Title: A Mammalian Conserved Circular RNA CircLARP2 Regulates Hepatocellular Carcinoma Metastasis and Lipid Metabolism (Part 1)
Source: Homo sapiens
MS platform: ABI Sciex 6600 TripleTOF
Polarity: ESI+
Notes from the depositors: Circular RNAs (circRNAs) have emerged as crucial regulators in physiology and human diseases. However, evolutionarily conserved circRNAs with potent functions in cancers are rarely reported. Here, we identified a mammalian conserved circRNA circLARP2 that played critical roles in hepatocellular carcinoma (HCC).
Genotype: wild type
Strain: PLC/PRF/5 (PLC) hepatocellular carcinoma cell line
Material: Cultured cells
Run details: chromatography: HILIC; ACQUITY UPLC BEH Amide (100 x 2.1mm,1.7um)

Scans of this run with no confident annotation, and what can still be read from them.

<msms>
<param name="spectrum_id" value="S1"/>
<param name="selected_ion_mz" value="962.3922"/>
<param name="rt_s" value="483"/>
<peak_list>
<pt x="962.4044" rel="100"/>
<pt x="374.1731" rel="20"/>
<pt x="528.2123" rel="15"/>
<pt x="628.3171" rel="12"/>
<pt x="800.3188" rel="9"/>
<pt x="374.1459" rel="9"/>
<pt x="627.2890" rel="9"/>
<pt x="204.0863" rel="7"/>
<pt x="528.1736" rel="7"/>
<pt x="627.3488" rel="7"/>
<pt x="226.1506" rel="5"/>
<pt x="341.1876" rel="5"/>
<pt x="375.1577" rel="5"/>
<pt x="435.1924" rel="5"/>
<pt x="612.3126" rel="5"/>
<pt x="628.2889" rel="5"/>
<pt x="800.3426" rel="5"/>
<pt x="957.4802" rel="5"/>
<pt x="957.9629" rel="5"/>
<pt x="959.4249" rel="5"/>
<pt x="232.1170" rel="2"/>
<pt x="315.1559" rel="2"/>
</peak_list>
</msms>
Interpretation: Neutral losses: C6H10O5 to 800.3426.

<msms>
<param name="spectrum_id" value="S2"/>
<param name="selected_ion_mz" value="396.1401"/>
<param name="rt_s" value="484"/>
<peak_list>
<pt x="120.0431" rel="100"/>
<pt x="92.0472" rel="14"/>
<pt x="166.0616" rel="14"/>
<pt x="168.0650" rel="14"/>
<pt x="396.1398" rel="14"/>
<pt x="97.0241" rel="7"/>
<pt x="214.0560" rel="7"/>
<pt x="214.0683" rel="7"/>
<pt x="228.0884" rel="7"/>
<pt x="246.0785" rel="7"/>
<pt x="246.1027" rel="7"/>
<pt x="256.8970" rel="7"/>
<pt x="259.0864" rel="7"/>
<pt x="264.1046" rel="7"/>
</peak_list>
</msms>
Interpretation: Unknown.

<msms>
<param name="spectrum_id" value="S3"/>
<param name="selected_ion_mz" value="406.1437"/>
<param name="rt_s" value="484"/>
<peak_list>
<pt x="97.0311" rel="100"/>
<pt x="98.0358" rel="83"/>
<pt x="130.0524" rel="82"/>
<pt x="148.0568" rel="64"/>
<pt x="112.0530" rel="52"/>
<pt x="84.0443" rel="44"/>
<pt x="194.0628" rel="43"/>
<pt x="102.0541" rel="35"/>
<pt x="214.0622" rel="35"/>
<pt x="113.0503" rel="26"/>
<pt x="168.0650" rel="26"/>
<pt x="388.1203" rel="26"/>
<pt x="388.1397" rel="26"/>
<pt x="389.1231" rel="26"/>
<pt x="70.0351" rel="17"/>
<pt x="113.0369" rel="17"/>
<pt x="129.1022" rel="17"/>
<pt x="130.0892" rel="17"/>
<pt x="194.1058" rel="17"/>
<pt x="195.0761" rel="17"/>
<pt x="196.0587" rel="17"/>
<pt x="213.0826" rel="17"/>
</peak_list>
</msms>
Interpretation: Tentative composition C15H24N3O10+. The spectrum may be mixed.
Structure candidates for C15H23N3O10 [M+H]+, most likely first: H-gamma-Glu-gamma-Glu-Glu-OH, NC(CCC(=O)NC(CCC(=O)NC(CCC(=O)O)C(=O)O)C(=O)O)C(=O)O, p=0.30 | H-Glu-Glu-Glu-OH, NC(CCC(=O)O)C(=O)NC(CCC(=O)O)C(=O)NC(CCC(=O)O)C(=O)O, p=0.06 | NC(CCC(=O)NC(CCC(=O)O)C(=O)NC(CCC(=O)O)C(=O)O)C(=O)O, p=0.06 | not listed, p=0.58
Peak formulas, by exact mass: 84.0443: C4H6NO+ | 102.0541: C4H8NO2+ | 113.0369: C9H5+ | 129.1022: C6H13N2O+ | 168.0650: C8H10NO3+ | 195.0761: C9H11N2O3+ | 196.0587: C9H10NO4+

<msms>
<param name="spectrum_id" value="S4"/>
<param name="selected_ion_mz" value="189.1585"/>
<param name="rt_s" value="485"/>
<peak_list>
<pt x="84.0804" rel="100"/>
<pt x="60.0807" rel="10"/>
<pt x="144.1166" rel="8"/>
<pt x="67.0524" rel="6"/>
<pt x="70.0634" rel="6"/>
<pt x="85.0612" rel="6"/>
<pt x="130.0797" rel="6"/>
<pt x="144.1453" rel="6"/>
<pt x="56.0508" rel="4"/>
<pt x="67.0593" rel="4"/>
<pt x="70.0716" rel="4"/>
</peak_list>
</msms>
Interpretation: The ion is C9H21N2O2+. Class: Carboxylic acids and derivatives. A better scan would help confirm this.
Peak formulas, by exact mass: 60.0807: C3H10N+ | 84.0804: C5H10N+

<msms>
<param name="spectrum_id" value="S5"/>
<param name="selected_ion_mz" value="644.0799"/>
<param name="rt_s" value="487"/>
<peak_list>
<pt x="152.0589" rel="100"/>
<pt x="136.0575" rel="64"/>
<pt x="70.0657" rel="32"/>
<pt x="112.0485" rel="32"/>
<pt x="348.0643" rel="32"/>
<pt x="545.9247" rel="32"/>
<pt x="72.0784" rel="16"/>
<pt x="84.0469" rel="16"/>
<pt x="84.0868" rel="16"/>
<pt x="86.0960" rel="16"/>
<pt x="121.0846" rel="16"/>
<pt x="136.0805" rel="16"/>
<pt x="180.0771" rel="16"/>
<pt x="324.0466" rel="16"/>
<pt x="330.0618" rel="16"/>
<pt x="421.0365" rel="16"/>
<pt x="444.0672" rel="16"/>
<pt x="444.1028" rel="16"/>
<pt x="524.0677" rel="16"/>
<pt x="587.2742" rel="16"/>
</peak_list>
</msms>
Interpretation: By mass alone: 121.0846 C5H13O3+, 86.0960 C5H12N+, 70.0657 C4H8N+. The spectrum may be mixed.

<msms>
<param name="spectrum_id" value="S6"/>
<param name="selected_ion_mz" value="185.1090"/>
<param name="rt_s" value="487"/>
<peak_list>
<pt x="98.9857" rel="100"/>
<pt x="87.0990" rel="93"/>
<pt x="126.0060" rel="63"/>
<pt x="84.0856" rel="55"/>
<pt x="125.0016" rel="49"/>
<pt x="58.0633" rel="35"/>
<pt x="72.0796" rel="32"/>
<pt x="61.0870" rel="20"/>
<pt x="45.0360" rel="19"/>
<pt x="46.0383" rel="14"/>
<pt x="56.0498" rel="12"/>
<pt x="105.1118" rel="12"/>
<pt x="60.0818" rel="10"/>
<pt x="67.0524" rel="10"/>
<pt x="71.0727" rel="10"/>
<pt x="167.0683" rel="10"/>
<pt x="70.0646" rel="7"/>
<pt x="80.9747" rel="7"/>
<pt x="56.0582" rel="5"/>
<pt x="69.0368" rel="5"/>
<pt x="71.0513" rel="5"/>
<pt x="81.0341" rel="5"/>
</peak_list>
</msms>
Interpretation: By mass alone: 105.1118 C3H13N4+, 72.0796 C4H10N+, 70.0646 C4H8N+, 60.0818 C3H10N+, 56.0498 C3H6N+. The spectrum may be mixed.

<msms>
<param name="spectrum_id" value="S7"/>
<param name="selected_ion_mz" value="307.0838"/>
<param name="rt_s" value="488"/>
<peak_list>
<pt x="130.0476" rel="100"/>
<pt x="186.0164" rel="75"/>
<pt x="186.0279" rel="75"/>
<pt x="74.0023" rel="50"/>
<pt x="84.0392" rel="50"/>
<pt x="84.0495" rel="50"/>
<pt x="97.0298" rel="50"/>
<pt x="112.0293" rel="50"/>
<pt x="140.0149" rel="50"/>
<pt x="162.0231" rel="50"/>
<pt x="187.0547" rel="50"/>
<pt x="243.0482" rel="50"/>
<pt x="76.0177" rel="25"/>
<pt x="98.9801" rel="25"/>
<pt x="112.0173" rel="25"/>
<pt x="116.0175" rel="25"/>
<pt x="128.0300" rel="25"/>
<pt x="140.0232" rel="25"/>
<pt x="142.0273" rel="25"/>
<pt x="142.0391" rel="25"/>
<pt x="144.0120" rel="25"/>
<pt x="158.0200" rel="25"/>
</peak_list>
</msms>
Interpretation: Likely multiply charged ion. This ion alone may not settle the call. The spectrum may be mixed.

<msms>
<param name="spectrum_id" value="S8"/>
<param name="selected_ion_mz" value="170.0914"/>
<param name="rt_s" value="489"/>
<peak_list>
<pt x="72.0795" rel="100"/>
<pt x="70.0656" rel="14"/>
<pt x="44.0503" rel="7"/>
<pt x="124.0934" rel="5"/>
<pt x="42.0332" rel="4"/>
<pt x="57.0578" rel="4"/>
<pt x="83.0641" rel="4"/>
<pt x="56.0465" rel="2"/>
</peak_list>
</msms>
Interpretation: Likely formula C7H11N3O2 ([M+H]+, ion C7H12N3O2+). The spectrum may be mixed.
Structure candidates for C7H11N3O2 [M+H]+, most likely first: 1-Methyl-L-histidine, Cn1cnc(CC(N)C(=O)O)c1, p=0.21 | not listed, p=0.79
Peak formulas, by exact mass: 42.0332: C2H4N+ | 44.0503: C2H6N+ | 70.0656: C4H8N+ | 72.0795: C4H10N+ (C3H2N2O2 lost)
